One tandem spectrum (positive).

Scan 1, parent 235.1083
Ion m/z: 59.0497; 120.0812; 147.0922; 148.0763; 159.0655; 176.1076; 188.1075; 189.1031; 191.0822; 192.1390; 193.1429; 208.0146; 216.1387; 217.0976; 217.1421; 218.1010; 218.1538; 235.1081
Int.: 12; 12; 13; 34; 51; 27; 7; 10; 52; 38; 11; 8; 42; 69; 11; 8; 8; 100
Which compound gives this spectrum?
C12H15N2O3+; most likely C12H14N2O3 as [M+H]+. No structure assigned. It comes off at 2.4 min.
Possible structures for C12H14N2O3 [M+H]+ (probability): 0.15 RH-1, CC1=C(N2CC2)C(=O)C(CO)=C(N2CC2)C1=O; 0.03 3-(2-hydroxyethyl)-1,7-dimethylquinazoline-2,4-dione, Cc1ccc2c(=O)n(CCO)c(=O)n(C)c2c1; 0.82 none of these
Assigned peaks: m/z 59.0497 C3H7O+; m/z 120.0812 C8H10N+; m/z 147.0922 C9H11N2+; m/z 148.0763 C9H10NO+; m/z 176.1076 C11H14NO+; m/z 189.1031 C11H13N2O+; m/z 191.0822 C10H11N2O2+; m/z 217.0976 C12H13N2O2+; m/z 235.1081 C12H15N2O3+ (precursor)

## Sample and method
Sample origin: Mus musculus
Mass spectrometer: Q Exactive
Material: feces
Dataset: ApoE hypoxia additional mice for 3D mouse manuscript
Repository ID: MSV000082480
